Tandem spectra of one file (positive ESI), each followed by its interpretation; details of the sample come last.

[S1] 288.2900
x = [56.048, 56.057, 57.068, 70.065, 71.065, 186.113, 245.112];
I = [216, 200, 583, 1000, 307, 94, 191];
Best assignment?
Ion formula C17H38NO2+; adduct and structure open. This scan alone may not settle the call. Much of the strong signal is not assigned to this ion. RT = 2.1 min

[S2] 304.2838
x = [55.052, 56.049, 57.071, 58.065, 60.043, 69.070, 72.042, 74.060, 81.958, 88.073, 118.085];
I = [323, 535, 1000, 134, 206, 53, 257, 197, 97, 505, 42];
assignment = ["", "C3H6N+", "C4H9+", "C3H8N+", "C2H6NO+", "C5H9+", "", "C3H8NO+", "", "", "C5H12NO2+"]
What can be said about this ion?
Ion C17H38NO3+, likely [M+H]+ of C17H37NO3; structure open. Estimated probability 0.75. RT = 2.1 min.
Candidates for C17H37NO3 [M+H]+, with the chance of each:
- 0.12 N,N-bis(2-hydroxyethyl)tridecan-1-amine oxide, CCCCCCCCCCCCC[N+]([O-])(CCO)CCO
- 0.03 CCCCCCCCCCCC[N+]([O-])(CCO)CCCO (in silico)
- 0.85 none of these

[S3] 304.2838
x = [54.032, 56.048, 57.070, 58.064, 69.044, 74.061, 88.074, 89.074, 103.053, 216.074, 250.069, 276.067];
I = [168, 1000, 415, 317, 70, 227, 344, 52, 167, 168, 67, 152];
assignment = ["", "C3H6N+", "C4H9+", "C3H8N+", "", "C3H8NO+", "C4H10NO+", "", "", "", "", ""]
Identity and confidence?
Ion C17H38NO3+, likely [M+H]+ of C17H37NO3; structure open. Estimated probability 0.74. RT = 2.1 min.
Candidates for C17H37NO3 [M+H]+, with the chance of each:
- 0.12 N,N-bis(2-hydroxyethyl)tridecan-1-amine oxide, CCCCCCCCCCCCC[N+]([O-])(CCO)CCO
- 0.03 CCCCCCCCCCCC[N+]([O-])(CCO)CCCO (in silico)
- 0.85 none of these

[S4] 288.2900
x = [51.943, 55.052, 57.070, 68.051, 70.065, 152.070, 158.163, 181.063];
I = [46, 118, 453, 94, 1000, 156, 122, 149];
assignment = ["", "", "C4H9+", "C4H6N+", "C4H8N+", "", "", ""]
Which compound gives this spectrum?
Best ion formula, uncertain: C17H38NO2+. Estimated probability 0.71. RT = 2.1 min.
Candidates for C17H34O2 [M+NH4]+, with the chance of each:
- 0.14 Isopropyl myristate, CCCCCCCCCCCCCC(=O)OC(C)C
- 0.03 Ethyl pentadecanoate, CCCCCCCCCCCCCCC(=O)OCC
- 0.83 none of these

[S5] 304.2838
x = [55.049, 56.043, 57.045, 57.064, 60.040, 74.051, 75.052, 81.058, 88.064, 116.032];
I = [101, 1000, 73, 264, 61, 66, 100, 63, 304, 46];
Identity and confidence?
Best ion formula, uncertain: C17H38NO3+. This ion alone may not settle the call. Much of the strong signal is not assigned to this ion. RT = 2.1 min

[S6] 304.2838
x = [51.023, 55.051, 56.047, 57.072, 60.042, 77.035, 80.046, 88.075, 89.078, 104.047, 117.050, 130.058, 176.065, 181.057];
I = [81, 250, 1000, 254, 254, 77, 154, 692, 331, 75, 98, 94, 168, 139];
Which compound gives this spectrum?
Best ion formula, uncertain: C17H38NO3+. This scan alone may not settle the call. RT = 2.1 min

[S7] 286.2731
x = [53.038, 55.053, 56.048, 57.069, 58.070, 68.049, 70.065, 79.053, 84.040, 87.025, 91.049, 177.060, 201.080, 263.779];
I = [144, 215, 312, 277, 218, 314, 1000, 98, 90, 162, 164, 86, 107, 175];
assignment = ["C4H5+", "C4H7+", "", "C4H9+", "", "C4H6N+", "C4H8N+", "C6H7+", "", "", "", "", "", ""]
Annotation?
Best ion formula, uncertain: C17H36NO2+. Estimated probability 0.81. RT = 2.1 min

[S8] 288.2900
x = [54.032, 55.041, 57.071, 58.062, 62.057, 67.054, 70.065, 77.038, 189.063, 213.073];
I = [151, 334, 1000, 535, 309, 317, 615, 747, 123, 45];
assignment = ["", "", "C4H9+", "", "", "C5H7+", "", "", "", ""]
Identity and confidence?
Best ion formula, uncertain: C17H38NO2+. Estimated probability 0.82. RT = 2.1 min

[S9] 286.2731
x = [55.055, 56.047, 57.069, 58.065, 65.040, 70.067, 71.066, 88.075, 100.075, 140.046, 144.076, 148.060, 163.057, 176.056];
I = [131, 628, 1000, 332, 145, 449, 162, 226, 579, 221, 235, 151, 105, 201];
assignment = ["C4H7+", "", "C4H9+", "C3H8N+", "", "", "", "C4H10NO+", "C5H10NO+", "", "", "", "", ""]
Best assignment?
Ion C17H36NO2+, likely [M+H]+ of C17H35NO2; structure open. Estimated probability 0.86. RT = 2.1 min

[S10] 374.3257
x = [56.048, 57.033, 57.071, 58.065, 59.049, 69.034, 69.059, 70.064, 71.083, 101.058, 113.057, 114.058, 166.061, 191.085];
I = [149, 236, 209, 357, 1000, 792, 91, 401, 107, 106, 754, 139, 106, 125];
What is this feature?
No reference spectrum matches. No formula scored well. By mass alone: 70.064 C4H8N+, 59.049 C3H7O+, 58.065 C3H8N+, 57.071 C4H9+, 57.033 C3H5O+. Commonly read as 70.064 (proline immonium), though other structures fit. RT = 2.1 min

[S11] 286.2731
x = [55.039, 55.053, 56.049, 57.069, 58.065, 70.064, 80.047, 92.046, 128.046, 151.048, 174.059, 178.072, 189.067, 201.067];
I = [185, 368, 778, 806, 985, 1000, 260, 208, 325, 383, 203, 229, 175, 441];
assignment = ["", "C4H7+", "C3H6N+", "C4H9+", "C3H8N+", "C4H8N+", "", "", "", "", "", "", "", ""]
Annotation?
Ion C17H36NO2+, likely [M+H]+ of C17H35NO2; structure open. Estimated probability 0.81. RT = 2.1 min

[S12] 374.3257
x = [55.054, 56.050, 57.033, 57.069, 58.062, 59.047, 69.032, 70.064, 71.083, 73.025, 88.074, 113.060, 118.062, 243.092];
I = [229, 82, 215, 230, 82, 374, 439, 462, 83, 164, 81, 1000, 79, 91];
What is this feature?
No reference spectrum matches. Formula candidates: C21H44NO4+ (score 0.59, explains 63%). Assuming C21H44NO4+: peaks explained: 113.060 C6H9O2+, 69.032 C4H5O+, 57.069 C4H9+, 57.033 C3H5O+, 55.054 C4H7+. RT = 2.1 min

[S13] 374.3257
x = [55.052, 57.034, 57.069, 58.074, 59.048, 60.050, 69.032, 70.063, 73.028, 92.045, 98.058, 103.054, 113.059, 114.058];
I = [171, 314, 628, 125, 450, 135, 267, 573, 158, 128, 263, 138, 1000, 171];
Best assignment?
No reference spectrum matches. No formula scored well. By mass alone: 103.054 C8H7+, 73.028 C3H5O2+, 59.048 C3H7O+, 57.069 C4H9+, 57.034 C3H5O+. RT = 2.1 min

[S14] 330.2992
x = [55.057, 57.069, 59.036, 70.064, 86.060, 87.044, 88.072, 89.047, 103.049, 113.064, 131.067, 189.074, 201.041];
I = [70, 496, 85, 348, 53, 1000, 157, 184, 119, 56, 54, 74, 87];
assignment = ["", "C4H9+", "", "C4H8N+", "C4H8NO+", "C4H7O2+", "", "", "", "", "", "", ""]
Best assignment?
Ion C19H40NO3+, likely [M+H]+ of C19H39NO3; structure open. Estimated probability 0.72. RT = 2.2 min

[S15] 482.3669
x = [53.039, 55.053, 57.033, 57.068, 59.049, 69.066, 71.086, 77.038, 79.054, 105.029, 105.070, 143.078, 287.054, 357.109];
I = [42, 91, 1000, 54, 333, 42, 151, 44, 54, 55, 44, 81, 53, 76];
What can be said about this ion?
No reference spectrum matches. No formula scored well. By mass alone: 79.054 C6H7+, 71.086 C5H11+, 59.049 C3H7O+, 57.033 C3H5O+, 55.053 C4H7+. RT = 2.2 min

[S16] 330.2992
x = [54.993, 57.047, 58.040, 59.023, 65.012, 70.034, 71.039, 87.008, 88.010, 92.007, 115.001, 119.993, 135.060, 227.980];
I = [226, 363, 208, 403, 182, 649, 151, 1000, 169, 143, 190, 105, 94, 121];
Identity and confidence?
Best ion formula, uncertain: C19H40NO3+. This scan alone may not settle the call. Much of the strong signal is not assigned to this ion. RT = 2.2 min

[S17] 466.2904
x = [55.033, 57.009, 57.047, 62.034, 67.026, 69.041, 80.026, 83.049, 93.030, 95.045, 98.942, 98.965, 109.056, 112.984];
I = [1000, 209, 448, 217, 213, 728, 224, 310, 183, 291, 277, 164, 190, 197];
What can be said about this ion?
Best ion formula, uncertain: C22H45NO7P+. This scan alone may not settle the call. Much of the strong signal is not assigned to this ion. RT = 2.2 min

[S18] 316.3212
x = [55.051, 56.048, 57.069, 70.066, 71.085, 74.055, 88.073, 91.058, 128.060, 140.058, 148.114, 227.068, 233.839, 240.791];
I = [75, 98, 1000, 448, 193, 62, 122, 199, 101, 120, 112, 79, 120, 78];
assignment = ["", "C3H6N+", "C4H9+", "C4H8N+", "C5H11+", "", "", "", "", "", "", "", "", ""]
Identity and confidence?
Best ion formula, uncertain: C19H42NO2+. Estimated probability 0.87. RT = 2.2 min

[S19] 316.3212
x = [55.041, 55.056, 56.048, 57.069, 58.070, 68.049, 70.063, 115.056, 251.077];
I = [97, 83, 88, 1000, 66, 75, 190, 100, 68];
assignment = ["", "", "", "C4H9+", "", "C4H6N+", "", "", ""]
Which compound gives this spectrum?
Ion formula C19H42NO2+; adduct and structure open. This scan alone may not settle the call. Estimated probability 0.98. RT = 2.2 min

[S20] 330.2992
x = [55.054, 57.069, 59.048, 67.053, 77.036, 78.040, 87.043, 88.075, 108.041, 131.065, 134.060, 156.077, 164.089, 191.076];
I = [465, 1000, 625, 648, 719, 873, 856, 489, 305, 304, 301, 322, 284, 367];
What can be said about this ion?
Best ion formula, uncertain: C19H40NO3+. RT = 2.2 min

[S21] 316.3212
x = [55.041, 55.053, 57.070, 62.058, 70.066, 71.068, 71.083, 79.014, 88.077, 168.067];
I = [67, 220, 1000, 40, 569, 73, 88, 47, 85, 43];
assignment = ["", "C4H7+", "C4H9+", "", "C4H8N+", "", "", "", "C4H10NO+", ""]
What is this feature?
[M+H]+ of C19H41NO2; a weak lead is 2-[2-hydroxyethyl(pentadecyl)amino]ethanol, CCCCCCCCCCCCCCCN(CCO)CCO or something close to it. Estimated probability 0.54. RT = 2.2 min.
Candidates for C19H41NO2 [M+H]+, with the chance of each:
- 0.54 2-[2-hydroxyethyl(pentadecyl)amino]ethanol, CCCCCCCCCCCCCCCN(CCO)CCO
- 0.46 none of these

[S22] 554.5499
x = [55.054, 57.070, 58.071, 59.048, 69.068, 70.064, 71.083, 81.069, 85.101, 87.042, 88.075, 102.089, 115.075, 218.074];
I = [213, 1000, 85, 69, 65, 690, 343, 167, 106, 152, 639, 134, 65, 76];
assignment = ["C4H7+", "C4H9+", "", "C3H7O+", "", "", "", "C6H9+", "C6H13+", "", "", "", "C6H11O2+", ""]
What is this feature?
Best ion formula, uncertain: C35H72NO3+. Estimated probability 0.88. RT = 2.2 min

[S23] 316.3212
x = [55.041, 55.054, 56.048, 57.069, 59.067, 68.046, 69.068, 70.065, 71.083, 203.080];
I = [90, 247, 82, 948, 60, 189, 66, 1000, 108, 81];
assignment = ["", "C4H7+", "C3H6N+", "C4H9+", "", "", "C5H9+", "C4H8N+", "", ""]
Best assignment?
[M+H]+ of C19H41NO2; a weak lead is 2-[2-hydroxyethyl(pentadecyl)amino]ethanol, CCCCCCCCCCCCCCCN(CCO)CCO or something close to it. Estimated probability 0.55. RT = 2.3 min.
Candidates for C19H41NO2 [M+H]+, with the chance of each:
- 0.55 2-[2-hydroxyethyl(pentadecyl)amino]ethanol, CCCCCCCCCCCCCCCN(CCO)CCO
- 0.45 none of these

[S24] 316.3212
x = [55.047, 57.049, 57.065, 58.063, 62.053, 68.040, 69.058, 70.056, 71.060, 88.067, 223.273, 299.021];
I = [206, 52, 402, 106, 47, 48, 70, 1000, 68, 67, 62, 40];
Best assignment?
Ion formula C19H42NO2+; adduct and structure open. This scan alone may not settle the call. Much of the strong signal is not assigned to this ion. RT = 2.3 min

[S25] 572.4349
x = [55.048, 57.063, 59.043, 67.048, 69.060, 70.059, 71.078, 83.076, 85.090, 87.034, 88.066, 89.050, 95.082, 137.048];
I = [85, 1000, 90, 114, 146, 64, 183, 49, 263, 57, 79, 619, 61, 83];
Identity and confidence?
Ion formula C28H62NO10+; adduct and structure open. This scan alone may not settle the call. Much of the strong signal is not assigned to this ion. RT = 2.3 min

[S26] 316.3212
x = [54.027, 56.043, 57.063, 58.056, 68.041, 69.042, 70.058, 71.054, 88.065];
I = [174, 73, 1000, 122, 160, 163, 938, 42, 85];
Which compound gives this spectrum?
Best ion formula, uncertain: C19H42NO2+. This scan alone may not settle the call. Much of the strong signal is not assigned to this ion. RT = 2.3 min

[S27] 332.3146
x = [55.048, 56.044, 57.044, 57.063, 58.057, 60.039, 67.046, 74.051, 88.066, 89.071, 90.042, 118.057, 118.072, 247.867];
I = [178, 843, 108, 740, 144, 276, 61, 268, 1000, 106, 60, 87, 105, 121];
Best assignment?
Ion formula C19H42NO3+; adduct and structure open. This scan alone may not settle the call. Much of the strong signal is not assigned to this ion. RT = 2.3 min

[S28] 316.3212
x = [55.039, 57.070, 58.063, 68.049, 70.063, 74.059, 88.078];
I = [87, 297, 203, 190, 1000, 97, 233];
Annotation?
Ion formula C19H42NO2+; adduct and structure open. This scan alone may not settle the call. Much of the strong signal is not assigned to this ion. RT = 2.3 min

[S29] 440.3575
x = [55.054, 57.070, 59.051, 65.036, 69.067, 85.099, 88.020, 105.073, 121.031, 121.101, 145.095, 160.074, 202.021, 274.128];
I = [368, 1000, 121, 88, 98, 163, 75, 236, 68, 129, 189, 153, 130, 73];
assignment = ["C4H7+", "C4H9+", "", "", "", "", "", "", "", "C9H13+", "", "", "", ""]
Identity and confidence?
[M+NH4]+ of C22H46O7; a weak lead is CCCCCCCCCCOCCOCCOCCOCCOCCOCCO or something close to it. This scan alone may not settle the call. Estimated probability 0.65. RT = 2.3 min.
Candidates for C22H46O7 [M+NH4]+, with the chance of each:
- 0.65 CCCCCCCCCCOCCOCCOCCOCCOCCOCCO
- 0.35 none of these

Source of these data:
Sample origin: Antarctic bacteria
Acquired on: Agilent QTOF
Run details: medium: YES; treatment: lipopolysaccharide (LPS)
Dataset: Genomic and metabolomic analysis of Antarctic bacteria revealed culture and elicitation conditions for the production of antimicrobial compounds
Tags: Metabolome, Antarctic, Bacteria
Accession: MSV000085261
